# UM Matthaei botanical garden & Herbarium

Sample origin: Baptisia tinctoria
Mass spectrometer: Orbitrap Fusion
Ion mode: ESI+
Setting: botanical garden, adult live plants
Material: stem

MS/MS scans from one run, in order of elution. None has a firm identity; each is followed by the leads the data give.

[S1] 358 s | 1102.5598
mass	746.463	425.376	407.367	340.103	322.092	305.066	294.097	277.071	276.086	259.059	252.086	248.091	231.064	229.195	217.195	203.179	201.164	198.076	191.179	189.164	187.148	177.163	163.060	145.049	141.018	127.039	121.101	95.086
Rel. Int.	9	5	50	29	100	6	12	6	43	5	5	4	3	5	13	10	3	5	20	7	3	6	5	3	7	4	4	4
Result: Tentative composition C50H88NO25+. This ion alone may not settle the call.
Peaks: 141.018 C6H5O4+; 163.060 C6H11O5+; 177.163 C13H21+; 189.164 C14H21+; 191.179 C14H23+; 198.076 C9H12NO4+; 203.179 C15H23+; 217.195 C16H25+; 229.195 C17H25+; 252.086 C12H14NO5+; 259.059 C14H11O5+; 276.086 C14H14NO5+; 277.071 C14H13O6+; 294.097 C14H16NO6+; 305.066 C15H13O7+; 322.092 C15H16NO7+; 340.103 C15H18NO8+; 407.367 C30H47+

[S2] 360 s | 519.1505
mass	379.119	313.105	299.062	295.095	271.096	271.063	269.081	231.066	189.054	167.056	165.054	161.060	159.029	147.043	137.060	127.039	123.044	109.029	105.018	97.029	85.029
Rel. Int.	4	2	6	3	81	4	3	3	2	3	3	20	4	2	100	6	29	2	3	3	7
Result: [M+H]+ of C25H26O12; a weak lead is 6'-Malonyl-3-Glu Medicarpin (NMR), COc1ccc2c(c1)OC1c3ccc(OC4OC(COC(=O)CC(=O)O)C(O)C(O)C4O)cc3OCC21 or something close to it. Class: Isoflavonoids.
Peaks: 85.029 C4H5O2+; 123.044 C7H7O2+; 127.039 C6H7O3+; 137.060 C8H9O2+; 161.060 C10H9O2+; 271.096 C16H15O4+; 299.062 C9H15O11+
Chance of each structure for C25H26O12 [M+H]+: 6'-Malonyl-3-Glu Medicarpin (NMR), COc1ccc2c(c1)OC1c3ccc(OC4OC(COC(=O)CC(=O)O)C(O)C(O)C4O)cc3OCC21 61%; COc1ccc2c(c1)OCC1c3ccc(OC4OC(COC(=O)CC(=O)O)C(O)C(O)C4O)cc3OC21 (in silico) 6%; none of these 33%

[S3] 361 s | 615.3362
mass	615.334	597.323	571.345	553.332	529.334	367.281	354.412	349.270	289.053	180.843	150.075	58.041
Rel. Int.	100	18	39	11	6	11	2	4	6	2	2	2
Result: C29H52NaO12+; most likely C29H52O12 as [M+Na]+. No structure assigned.
Peaks: 289.053 C9H14NaO9+; 367.281 C20H40NaO4+; 529.334 C26H50NaO9+ (C3H2O3 lost); 571.345 C28H52NaO10+ (CO2 lost); 597.323 C29H50NaO11+ (H2O lost); 615.334 C29H52NaO12+ precursor

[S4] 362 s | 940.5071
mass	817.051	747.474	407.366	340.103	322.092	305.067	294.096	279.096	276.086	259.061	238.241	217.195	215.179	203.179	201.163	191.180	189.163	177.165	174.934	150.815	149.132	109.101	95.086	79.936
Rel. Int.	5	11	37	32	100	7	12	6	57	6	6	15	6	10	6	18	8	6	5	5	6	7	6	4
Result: Low-mass fragments fit 149.132 C11H17+, 109.101 C8H13+, 95.086 C7H11+. Formula: undetermined. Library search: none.

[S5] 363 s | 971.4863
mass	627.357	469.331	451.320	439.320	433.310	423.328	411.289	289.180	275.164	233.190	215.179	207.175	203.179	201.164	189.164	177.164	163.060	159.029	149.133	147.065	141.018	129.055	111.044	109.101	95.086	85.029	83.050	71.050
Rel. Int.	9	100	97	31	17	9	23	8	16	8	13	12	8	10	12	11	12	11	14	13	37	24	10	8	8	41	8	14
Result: [M+H]+ of C48H74O20; a weak lead is CC1OC(OC2C(OC3C(OC4CCC5(C)C(CCC6(C)C5CC=C5C7CC(C)(C(=O)O)CC(=O)C7(C)CCC56C)C4(C)CO)OC(C(=O)O)C(O)C3O)OC(CO)C(O)C2O)C(O)C(O)C1O or something close to it.
Peaks: 71.050 C4H7O+; 83.050 C5H7O+; 85.029 C4H5O2+; 95.086 C7H11+; 109.101 C8H13+; 111.044 C6H7O2+; 129.055 C6H9O3+; 141.018 C6H5O4+; 147.065 C6H11O4+; 149.133 C11H17+; 159.029 C6H7O5+; 163.060 C6H11O5+; 177.164 C13H21+; 189.164 C14H21+; 201.164 C15H21+; 203.179 C15H23+; 207.175 C14H23O+; 215.179 C16H23+; 233.190 C16H25O+; 275.164 C17H23O3+; 289.180 C18H25O3+; 411.289 C27H39O3+; 433.310 C30H41O2+; 439.320 C29H43O3+; 451.320 C30H43O3+; 469.331 C30H45O4+; 627.357 C29H55O14+

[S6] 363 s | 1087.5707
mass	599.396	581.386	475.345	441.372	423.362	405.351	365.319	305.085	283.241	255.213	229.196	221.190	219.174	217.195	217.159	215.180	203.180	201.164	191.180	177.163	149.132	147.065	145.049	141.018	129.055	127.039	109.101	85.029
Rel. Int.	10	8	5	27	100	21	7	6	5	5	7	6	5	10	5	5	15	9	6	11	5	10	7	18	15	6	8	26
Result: C54H87O22+; most likely C54H88O23 as [M+H-H2O]+. No structure assigned.
Peaks: 85.029 C4H5O2+; 109.101 C8H13+; 127.039 C6H7O3+; 129.055 C6H9O3+; 141.018 C6H5O4+; 145.049 C6H9O4+; 147.065 C6H11O4+; 149.132 C11H17+; 177.163 C13H21+; 191.180 C14H23+; 201.164 C15H21+; 203.180 C15H23+; 215.180 C16H23+; 217.159 C15H21O+; 217.195 C16H25+; 219.174 C15H23O+; 221.190 C15H25O+; 229.196 C17H25+; 365.319 C27H41+; 405.351 C30H45+; 423.362 C30H47O+; 441.372 C30H49O2+; 599.396 C36H55O7+
Chance of each structure for C54H88O23 [M+H-H2O]+: Primulic acid, CC1OC(OC2C(OC3CCC4(C)C(CCC5(C)C4CC=C4C6CC(C)(C)CCC6(CO)C(O)CC45C)C3(C)C)OC(C(=O)O)C(OC3OC(COC4OC(CO)C(O)C(O)C4O)C(O)C(O)C3O)C2O)C(O)C(O)C1O 20%; none of these 80%

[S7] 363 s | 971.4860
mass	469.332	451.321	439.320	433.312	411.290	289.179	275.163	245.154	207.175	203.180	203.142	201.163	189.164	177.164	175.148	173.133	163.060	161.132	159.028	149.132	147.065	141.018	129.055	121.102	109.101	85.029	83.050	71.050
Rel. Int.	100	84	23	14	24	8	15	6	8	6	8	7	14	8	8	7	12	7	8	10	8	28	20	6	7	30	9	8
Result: [M+H]+ of C48H74O20; a weak lead is CC1OC(OC2C(OC3C(OC4CCC5(C)C(CCC6(C)C5CC=C5C7CC(C)(C(=O)O)CC(=O)C7(C)CCC56C)C4(C)CO)OC(C(=O)O)C(O)C3O)OC(CO)C(O)C2O)C(O)C(O)C1O or something close to it.
Peaks: 71.050 C4H7O+; 83.050 C5H7O+; 85.029 C4H5O2+; 109.101 C8H13+; 121.102 C9H13+; 129.055 C6H9O3+; 141.018 C6H5O4+; 147.065 C6H11O4+; 149.132 C11H17+; 159.028 C6H7O5+; 161.132 C12H17+; 163.060 C6H11O5+; 173.133 C13H17+; 175.148 C13H19+; 177.164 C13H21+; 189.164 C14H21+; 201.163 C15H21+; 203.142 C14H19O+; 203.180 C15H23+; 207.175 C14H23O+; 245.154 C16H21O2+; 411.290 C27H39O3+; 433.312 C30H41O2+; 439.320 C29H43O3+; 451.321 C30H43O3+; 469.332 C30H45O4+

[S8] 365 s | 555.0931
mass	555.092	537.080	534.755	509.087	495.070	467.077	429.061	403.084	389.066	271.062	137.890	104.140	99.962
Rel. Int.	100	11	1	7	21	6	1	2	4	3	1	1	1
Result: Mass differences fit CH2O2 to 509.087. Formula candidates: C22H23N2O13S+ 0.12. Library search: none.

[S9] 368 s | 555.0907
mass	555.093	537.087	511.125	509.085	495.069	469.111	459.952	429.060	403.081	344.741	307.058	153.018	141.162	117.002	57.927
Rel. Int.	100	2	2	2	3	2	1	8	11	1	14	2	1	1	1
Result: C28H20NaO11+; most likely C28H20O11 as [M+Na]+. No structure assigned. This ion alone may not settle the call.
Peaks: 153.018 C7H5O4+; 307.058 C16H12NaO5+; 403.081 C23H15O7+; 429.060 C24H13O8+; 495.069 C26H16NaO9+ (C2H4O2 lost); 509.085 C27H18NaO9+ (CH2O2 lost); 555.093 C28H20NaO11+ precursor

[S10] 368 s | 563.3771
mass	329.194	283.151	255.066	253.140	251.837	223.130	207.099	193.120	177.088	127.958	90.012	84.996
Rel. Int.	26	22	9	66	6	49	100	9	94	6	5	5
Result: Formula candidates: C27H56NaO10+ 0.55. Top candidate: [M+Na]+ of C27H56O10. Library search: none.

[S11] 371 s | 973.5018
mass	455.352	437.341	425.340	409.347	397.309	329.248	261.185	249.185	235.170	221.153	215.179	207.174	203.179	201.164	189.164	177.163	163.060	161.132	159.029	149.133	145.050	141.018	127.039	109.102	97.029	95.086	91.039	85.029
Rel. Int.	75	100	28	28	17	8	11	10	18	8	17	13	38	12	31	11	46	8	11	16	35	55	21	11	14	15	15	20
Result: [M+H]+ of C48H76O20; a weak lead is CC1(C)CCC2(C(=O)OC3OC(CO)C(O)C(O)C3O)CCC3(C)C(=CCC4C5(C)CCC(OC6OC(CO)C(O)C(OC7OC(C(=O)O)C(O)C(O)C7O)C6O)C(C)(CO)C5CCC43C)C2C1 or something close to it. Class: Prenol lipids.
Peaks: 85.029 C4H5O2+; 91.039 C3H7O3+; 95.086 C7H11+; 97.029 C5H5O2+; 109.102 C8H13+; 127.039 C6H7O3+; 141.018 C6H5O4+; 145.050 C6H9O4+; 149.133 C11H17+; 159.029 C6H7O5+; 161.132 C12H17+; 163.060 C6H11O5+; 177.163 C13H21+; 189.164 C14H21+; 201.164 C15H21+; 203.179 C15H23+; 207.174 C14H23O+; 215.179 C16H23+; 221.153 C14H21O2+; 235.170 C15H23O2+; 249.185 C16H25O2+; 261.185 C17H25O2+; 329.248 C22H33O2+; 397.309 C27H41O2+; 409.347 C29H45O+; 425.340 C29H45O2+; 437.341 C30H45O2+; 455.352 C30H47O3+

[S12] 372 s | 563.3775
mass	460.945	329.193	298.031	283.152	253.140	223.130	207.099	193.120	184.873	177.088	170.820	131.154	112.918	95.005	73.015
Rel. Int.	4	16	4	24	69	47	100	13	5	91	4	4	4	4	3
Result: Formula candidates: C27H56NaO10+ 0.13. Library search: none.

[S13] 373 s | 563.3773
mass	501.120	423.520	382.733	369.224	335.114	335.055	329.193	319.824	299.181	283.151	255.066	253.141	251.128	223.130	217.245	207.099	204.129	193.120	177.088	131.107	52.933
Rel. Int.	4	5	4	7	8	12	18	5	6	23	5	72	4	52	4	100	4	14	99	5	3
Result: Formula candidates: C27H56NaO10+ 0.12. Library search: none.

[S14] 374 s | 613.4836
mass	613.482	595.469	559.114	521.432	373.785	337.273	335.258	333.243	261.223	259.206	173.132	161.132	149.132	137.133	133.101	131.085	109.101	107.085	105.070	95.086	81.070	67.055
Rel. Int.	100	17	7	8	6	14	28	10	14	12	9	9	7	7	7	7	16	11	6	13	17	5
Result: Tentative composition C39H65O5+.
Peaks: 67.055 C5H7+; 81.070 C6H9+; 95.086 C7H11+; 105.070 C8H9+; 107.085 C8H11+; 109.101 C8H13+; 131.085 C10H11+; 133.101 C10H13+; 137.133 C10H17+; 149.132 C11H17+; 161.132 C12H17+; 173.132 C13H17+; 259.206 C18H27O+; 333.243 C21H33O3+; 335.258 C21H35O3+; 337.273 C21H37O3+; 613.482 C39H65O5+ precursor

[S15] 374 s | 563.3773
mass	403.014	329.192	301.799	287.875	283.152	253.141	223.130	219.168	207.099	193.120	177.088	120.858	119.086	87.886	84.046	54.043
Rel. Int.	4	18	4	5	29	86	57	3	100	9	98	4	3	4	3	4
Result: Formula candidates: C27H56NaO10+ 0.17. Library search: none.
